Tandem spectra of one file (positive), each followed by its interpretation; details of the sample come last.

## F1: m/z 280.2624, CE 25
81.0703 73 C6H9+
82.9454 132
83.0858 54 C6H11+
90.9769 98
95.0858 99 C7H11+
97.1014 49 C7H13+
109.1014 71 C8H13+
121.1011 55 C9H13+
123.1166 41 C9H15+
133.1008 41 C10H13+
135.1167 36 C10H15+
149.0231 76
150.0266 74
244.2136 42
245.2258 129 C18H29+ (H2O + NH3 lost)
262.2227 52
263.2363 166 C18H31O+ (NH3 lost)
280.2636 999 C18H34NO+ (precursor)
Annotation?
A weak lead: FA 18:2 amide, C18H33NO, [M+H]+. Estimated probability 0.56. It comes off at 6.3 min.

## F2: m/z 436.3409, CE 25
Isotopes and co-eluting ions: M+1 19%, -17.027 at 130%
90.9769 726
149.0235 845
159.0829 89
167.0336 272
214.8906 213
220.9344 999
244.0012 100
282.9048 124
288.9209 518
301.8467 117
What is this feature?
The ion is C26H46NO4+. Another ion of the same compound would help confirm this. Much of the strong signal is not assigned to this ion. It comes off at 6.4 min.

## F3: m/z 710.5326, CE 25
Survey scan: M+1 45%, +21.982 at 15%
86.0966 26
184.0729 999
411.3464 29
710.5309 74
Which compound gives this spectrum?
Tentative formulas, best first: C37H77NO9P+ 0.34; C44H72NO6+ 0.32. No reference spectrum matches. It comes off at 6.8 min.

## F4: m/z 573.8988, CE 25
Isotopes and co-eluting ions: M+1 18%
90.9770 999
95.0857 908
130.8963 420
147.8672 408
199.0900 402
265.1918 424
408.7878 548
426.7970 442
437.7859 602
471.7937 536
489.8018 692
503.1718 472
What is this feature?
Likely inorganic or metal-containing ion. Estimated probability 0.65. It comes off at 6.7 min.

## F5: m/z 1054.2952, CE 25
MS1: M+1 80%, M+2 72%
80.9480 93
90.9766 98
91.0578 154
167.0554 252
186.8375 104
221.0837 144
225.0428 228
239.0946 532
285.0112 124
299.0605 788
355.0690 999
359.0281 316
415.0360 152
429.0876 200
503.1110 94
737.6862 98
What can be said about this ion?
Likely siloxane background ion. Estimated probability 0.95. It comes off at 6.6 min.

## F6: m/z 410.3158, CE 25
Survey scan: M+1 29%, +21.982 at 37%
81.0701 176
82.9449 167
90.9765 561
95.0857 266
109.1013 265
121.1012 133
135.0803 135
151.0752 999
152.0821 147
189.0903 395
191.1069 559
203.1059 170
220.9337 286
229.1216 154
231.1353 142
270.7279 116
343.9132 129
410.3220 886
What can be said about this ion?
By mass alone: 152.0821 C7H10N3O+, 135.0803 C9H11O+, 121.1012 C9H13+, 109.1013 C8H13+, 95.0857 C7H11+, 81.0701 C6H9+. No formula scored well. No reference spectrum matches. It comes off at 6.3 min.

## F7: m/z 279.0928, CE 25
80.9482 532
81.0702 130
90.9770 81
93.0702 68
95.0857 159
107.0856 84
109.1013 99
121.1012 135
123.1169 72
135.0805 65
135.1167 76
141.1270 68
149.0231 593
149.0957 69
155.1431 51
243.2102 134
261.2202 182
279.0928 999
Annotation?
No formula scored well. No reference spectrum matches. The spectrum may be mixed. It comes off at 6.8 min.

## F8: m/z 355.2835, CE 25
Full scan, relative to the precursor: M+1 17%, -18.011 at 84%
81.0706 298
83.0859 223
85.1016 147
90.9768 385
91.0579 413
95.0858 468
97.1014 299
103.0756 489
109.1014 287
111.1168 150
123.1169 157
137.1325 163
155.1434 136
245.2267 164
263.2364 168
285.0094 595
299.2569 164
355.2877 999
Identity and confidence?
By mass alone: 155.1434 C10H19O+, 137.1325 C10H17+, 123.1169 C9H15+, 111.1168 C8H15+, 109.1014 C8H13+, 103.0756 C5H11O2+, 97.1014 C7H13+, 95.0858 C7H11+, 85.1016 C6H13+, 83.0859 C6H11+. No formula scored well. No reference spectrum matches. It comes off at 7.1 min.

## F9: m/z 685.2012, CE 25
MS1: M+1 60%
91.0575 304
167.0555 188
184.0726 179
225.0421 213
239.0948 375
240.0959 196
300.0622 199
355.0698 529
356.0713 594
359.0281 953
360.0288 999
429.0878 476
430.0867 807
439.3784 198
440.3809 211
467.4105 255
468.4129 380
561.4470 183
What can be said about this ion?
Likely siloxane background ion. Estimated probability 0.95. It comes off at 6.3 min.

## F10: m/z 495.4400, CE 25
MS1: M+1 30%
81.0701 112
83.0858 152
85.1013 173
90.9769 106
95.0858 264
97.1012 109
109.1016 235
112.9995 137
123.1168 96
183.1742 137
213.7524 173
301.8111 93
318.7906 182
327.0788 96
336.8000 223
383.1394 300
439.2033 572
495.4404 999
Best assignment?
Best ion formula, uncertain: C31H59O4+. The call may need more than this one scan. It comes off at 6.8 min.

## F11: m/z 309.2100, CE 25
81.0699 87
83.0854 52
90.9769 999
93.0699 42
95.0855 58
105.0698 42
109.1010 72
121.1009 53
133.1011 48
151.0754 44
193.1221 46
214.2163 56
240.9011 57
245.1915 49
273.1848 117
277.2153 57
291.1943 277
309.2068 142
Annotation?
By mass alone: 121.1009 C9H13+, 109.1010 C8H13+, 95.0855 C7H11+, 83.0854 C6H11+, 81.0699 C6H9+. No formula scored well. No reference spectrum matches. It comes off at 6.7 min.

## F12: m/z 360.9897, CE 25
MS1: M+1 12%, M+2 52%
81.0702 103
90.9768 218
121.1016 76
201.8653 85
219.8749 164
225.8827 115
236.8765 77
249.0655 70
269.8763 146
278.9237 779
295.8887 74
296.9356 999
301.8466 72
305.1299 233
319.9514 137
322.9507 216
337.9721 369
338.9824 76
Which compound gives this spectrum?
Likely inorganic or metal-containing ion. Estimated probability 0.80. It comes off at 6.7 min.

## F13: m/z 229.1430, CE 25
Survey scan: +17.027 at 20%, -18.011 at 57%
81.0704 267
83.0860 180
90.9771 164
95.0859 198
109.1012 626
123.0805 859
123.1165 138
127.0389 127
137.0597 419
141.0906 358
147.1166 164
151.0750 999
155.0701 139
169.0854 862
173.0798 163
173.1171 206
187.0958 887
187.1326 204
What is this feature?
Precursor loses C2H2O to 187.1326, C3H6 to 187.0958, C6H10O4 to 83.0860. By mass alone: 173.1171 C9H17O3+, 155.0701 C8H11O3+, 127.0389 C6H7O3+, 123.1165 C9H15+, 123.0805 C8H11O+, 109.1012 C8H13+, 95.0859 C7H11+, 83.0860 C6H11+, 81.0704 C6H9+. No formula scored well. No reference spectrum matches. It comes off at 6.9 min.

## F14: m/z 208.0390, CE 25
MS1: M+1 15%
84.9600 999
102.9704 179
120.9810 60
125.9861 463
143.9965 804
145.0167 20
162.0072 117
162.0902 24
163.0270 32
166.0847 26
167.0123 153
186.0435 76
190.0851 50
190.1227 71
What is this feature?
Likely calcium adduct ion: CaC7H10N3O2+. Estimated probability 0.80. It comes off at 6.9 min.

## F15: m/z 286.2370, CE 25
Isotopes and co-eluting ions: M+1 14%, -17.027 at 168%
80.9481 26
81.0702 52 C6H9+
90.9766 26
95.0855 58 C7H11+
97.0647 45 C6H9O+
109.1010 42 C8H13+
121.1009 49 C9H13+
135.1167 40
141.1271 166 C9H17O+
155.1426 110 C10H19O+
205.1946 79 C15H25+ (CH7NO3 lost)
215.1789 102 C16H23+ (H9NO3 lost)
220.9060 31
223.2051 98 C15H27O+ (CH5NO2 lost)
226.1791 56
233.1895 169 C16H25O+ (2 H2O + NH3 lost)
251.1999 999 C16H27O2+ (H2O + NH3 lost)
269.2106 799 C16H29O3+ (NH3 lost)
Annotation?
C16H32NO3+; most likely C16H28O3 as [M+NH4]+. No structure assigned. Estimated probability 0.85. It comes off at 6.5 min.

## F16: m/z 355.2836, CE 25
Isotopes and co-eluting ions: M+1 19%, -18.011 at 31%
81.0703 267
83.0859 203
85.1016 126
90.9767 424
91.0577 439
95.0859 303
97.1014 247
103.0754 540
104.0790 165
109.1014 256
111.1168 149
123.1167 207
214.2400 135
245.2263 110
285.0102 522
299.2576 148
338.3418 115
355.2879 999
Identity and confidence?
By mass alone: 123.1167 C9H15+, 111.1168 C8H15+, 109.1014 C8H13+, 103.0754 C5H11O2+, 97.1014 C7H13+, 95.0859 C7H11+, 85.1016 C6H13+, 83.0859 C6H11+, 81.0703 C6H9+. No formula scored well. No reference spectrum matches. It comes off at 6.5 min.

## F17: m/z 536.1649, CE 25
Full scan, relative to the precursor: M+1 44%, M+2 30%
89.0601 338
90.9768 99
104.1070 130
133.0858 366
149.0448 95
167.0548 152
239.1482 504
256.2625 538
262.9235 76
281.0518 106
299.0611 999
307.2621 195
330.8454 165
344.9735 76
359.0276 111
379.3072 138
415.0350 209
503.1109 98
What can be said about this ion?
By mass alone: 149.0448 C5H9O5+, 133.0858 C6H13O3+, 104.1070 C5H14NO+, 89.0601 C4H9O2+. Often a marker: 133.0858 (polyethylene glycol unit), 89.0601 (polyethylene glycol unit); isomers are possible. No formula scored well. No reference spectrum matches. It comes off at 7.0 min.

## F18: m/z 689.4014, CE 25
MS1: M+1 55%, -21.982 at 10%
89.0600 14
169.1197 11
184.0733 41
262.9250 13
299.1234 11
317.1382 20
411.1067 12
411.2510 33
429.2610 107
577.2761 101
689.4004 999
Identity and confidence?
By mass alone: 89.0600 C4H9O2+. Tentative formulas, best first: C40H58NaO8+ 0.35. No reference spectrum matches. It comes off at 6.8 min.

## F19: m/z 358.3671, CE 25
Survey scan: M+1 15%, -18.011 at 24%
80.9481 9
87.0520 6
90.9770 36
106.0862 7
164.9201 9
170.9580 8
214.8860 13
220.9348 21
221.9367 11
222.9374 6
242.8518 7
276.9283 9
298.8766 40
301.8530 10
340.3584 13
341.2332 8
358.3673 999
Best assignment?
Precursor loses H2O to 340.3584. By mass alone: 106.0862 C4H12NO2+. No formula scored well. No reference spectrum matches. It comes off at 6.8 min.

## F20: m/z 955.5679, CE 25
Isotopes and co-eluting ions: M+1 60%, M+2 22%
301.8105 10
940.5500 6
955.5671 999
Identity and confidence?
Best ion formula, uncertain: C56H84KO10+. Another ion of the same compound would help confirm this. It comes off at 6.7 min.

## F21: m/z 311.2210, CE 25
81.0704 749 C6H9+
83.0859 692 C6H11+
90.9768 877
93.0699 285 C7H9+
95.0858 778 C7H11+
97.1013 423 C7H13+
107.0856 330 C8H11+
109.1011 495 C8H13+
121.1008 552 C9H13+
123.1164 371 C9H15+
135.1166 477 C10H15+
137.1321 280 C10H17+
141.1274 269 C9H17O+
247.2048 278
251.1996 277
275.1993 942
293.2085 999
311.2227 276 C18H31O4+ (precursor)
Best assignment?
Best ion formula, uncertain: C18H31O4+. Estimated probability 0.86. The spectrum may be mixed. It comes off at 6.5 min.

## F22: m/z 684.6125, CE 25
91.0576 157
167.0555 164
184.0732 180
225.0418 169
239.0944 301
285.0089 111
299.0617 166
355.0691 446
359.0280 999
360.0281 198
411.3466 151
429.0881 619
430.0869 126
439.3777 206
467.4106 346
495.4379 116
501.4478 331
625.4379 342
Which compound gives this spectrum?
Likely siloxane background ion. Estimated probability 0.95. The spectrum may be mixed. It comes off at 7.0 min.

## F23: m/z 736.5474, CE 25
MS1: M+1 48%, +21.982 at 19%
86.0969 34
184.0730 999 C5H15NO4P+
439.3780 27
736.5545 51 C39H79NO9P+ (precursor)
Annotation?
A weak lead: PC 31:0;O, C39H78NO9P, [M+H]+. Estimated probability 0.65. It comes off at 7.1 min.

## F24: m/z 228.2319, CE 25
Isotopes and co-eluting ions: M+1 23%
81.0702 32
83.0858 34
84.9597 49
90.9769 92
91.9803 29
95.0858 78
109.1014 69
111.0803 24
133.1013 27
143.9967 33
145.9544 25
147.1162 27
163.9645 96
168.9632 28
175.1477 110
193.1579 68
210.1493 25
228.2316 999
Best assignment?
Best ion formula, uncertain: C14H30NO+. May be an in-source fragment. It comes off at 6.6 min.

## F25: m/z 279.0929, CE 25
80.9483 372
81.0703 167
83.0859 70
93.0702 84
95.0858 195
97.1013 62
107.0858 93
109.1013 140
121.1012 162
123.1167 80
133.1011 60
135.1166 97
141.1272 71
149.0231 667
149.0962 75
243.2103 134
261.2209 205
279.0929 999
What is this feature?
No formula scored well. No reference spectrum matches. The spectrum may be mixed. It comes off at 6.3 min.

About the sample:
Source: Homo sapiens
Mass spectrometer: ABI Sciex 6600 TripleTOF
Strain: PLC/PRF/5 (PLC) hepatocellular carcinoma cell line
Genotype: circLARP2 knockout
Material: Cultured cells
Run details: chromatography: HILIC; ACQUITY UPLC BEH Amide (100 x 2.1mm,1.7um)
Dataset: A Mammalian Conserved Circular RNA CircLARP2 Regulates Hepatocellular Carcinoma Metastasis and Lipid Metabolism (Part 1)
